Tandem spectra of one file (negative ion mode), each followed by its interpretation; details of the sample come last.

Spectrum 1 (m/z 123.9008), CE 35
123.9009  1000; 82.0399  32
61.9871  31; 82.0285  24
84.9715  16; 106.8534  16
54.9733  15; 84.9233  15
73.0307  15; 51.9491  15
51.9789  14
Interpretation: Reads as inorganic or metal-containing ion. Estimated probability 0.65. RT 335 s.

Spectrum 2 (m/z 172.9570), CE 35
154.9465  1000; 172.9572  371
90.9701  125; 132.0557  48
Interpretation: Neutral losses: H2O to 154.9465. Formula candidates: C7H3Cl2O- 0.21. RT 526 s.

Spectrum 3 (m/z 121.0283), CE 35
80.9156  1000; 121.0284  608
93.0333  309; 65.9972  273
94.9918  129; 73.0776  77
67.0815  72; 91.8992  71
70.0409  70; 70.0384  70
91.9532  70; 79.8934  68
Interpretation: Neutral losses: CO to 93.0333. By mass alone: 70.0409 C2H4N3-. RT 587 s.

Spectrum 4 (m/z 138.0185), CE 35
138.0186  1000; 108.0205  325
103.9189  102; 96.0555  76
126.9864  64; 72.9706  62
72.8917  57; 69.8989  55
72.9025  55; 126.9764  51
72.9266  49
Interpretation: Reads as inorganic or metal-containing ion. Estimated probability 0.65. RT 289 s.

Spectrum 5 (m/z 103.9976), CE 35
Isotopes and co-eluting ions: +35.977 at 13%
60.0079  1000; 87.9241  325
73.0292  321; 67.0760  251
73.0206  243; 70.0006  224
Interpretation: Neutral losses: CO2 to 60.0079. RT 490 s.

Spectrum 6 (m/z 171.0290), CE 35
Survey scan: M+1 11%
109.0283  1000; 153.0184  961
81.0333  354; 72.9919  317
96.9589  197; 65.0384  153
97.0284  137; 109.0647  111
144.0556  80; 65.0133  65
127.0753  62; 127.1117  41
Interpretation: Neutral losses: H2O to 153.0184, C2H2O3 to 97.0284. RT 255 s.

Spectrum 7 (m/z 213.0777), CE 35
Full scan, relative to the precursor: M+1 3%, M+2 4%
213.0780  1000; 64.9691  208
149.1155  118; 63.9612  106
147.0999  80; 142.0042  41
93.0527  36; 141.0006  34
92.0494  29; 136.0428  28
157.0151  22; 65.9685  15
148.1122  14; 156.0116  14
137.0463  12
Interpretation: Neutral losses: C4H8 to 157.0151. By mass alone: 157.0151 C6H5O5-. RT 45 s.

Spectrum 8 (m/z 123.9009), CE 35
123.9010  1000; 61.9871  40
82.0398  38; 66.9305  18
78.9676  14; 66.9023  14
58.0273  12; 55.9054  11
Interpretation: Reads as inorganic or metal-containing ion. Estimated probability 0.65. RT 380 s.

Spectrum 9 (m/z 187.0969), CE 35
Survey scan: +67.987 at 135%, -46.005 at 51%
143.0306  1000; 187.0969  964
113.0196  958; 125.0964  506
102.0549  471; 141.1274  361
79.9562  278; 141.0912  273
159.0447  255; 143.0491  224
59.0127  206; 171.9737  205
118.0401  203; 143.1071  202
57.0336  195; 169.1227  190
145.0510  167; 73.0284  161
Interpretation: Tentative composition C9H15O4-. This ion alone may not settle the call. RT 126 s.

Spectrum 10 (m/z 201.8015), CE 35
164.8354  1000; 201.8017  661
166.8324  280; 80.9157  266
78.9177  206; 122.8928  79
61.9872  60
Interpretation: Reads as inorganic or metal-containing ion. Estimated probability 0.80. RT 584 s.

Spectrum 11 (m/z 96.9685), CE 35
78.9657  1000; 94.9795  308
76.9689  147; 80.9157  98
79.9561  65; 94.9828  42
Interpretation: Reads as inorganic or metal-containing ion. Estimated probability 0.80. The spectrum may be mixed. RT 184 s.

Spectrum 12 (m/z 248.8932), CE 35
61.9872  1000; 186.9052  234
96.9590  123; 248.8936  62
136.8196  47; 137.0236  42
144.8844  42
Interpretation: Reads as inorganic or metal-containing ion. Estimated probability 0.80. RT 361 s.

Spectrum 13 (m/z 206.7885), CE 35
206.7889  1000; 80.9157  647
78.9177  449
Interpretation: Reads as inorganic or metal-containing ion. Estimated probability 0.80. RT 584 s.

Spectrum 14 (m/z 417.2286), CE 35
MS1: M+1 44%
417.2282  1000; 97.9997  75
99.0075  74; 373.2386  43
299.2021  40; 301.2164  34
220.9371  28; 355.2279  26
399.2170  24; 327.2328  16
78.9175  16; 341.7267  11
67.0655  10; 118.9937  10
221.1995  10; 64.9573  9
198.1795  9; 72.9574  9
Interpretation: Tentative composition C24H33O6-. A better scan would help confirm this. RT 549 s.

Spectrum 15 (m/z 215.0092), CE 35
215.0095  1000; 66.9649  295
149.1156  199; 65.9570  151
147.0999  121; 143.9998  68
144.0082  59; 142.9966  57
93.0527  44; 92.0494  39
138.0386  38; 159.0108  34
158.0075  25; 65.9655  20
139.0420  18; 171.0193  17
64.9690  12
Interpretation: Tentative composition C10H3N2O4-. The call may need more than this one scan. The spectrum may be mixed. RT 490 s.

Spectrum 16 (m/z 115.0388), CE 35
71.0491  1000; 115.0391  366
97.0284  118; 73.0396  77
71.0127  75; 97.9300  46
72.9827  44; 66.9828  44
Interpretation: Neutral losses: CO2 to 71.0491. The spectrum may be mixed. RT 290 s.

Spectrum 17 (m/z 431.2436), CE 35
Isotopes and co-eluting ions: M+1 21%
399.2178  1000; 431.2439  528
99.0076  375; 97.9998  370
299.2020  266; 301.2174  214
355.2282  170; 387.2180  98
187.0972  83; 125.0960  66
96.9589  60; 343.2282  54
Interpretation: Neutral losses: CH4O to 399.2178, C5H8O4 to 299.2020. RT 144 s.

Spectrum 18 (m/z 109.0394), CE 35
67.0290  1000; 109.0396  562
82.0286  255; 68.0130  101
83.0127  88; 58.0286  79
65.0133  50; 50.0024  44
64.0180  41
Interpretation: Neutral losses: HCN to 82.0286, C2H2O to 67.0290. RT 203 s.

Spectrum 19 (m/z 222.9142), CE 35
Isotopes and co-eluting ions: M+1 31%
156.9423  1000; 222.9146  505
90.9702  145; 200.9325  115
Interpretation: Reads as inorganic or metal-containing ion. Estimated probability 0.80. RT 459 s.

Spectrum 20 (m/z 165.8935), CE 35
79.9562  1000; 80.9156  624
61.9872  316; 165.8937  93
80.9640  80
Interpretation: Reads as inorganic or metal-containing ion. Estimated probability 0.80. The spectrum may be mixed. RT 534 s.

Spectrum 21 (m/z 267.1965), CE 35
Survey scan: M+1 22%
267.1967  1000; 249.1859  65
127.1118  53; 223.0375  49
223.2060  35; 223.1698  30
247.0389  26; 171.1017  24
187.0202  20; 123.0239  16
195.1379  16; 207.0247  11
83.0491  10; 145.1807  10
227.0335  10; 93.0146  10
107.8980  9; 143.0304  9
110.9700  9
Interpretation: Ion formula C16H27O3-; adduct and structure open. A better scan would help confirm this. RT 89 s.

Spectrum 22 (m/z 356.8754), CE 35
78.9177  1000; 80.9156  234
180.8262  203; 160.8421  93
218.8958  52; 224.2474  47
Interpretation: Reads as inorganic or metal-containing ion. Estimated probability 0.65. RT 573 s.

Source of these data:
Mass spectrometer: Q Exactive
Study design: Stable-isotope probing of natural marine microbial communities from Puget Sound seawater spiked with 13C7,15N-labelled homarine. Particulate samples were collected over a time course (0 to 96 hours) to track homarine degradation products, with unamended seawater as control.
This injection: time: 24 hours; setting: Puget Sound seawater, 8 m depth, summer; latitude and longitude as deposited: 48.15 N, 123.01 W; dose: 90 nM; treatment: 13C7,15N-labelled homarine; method: HILIC negative mode DDA; material: marine particulate matter on filter
Study: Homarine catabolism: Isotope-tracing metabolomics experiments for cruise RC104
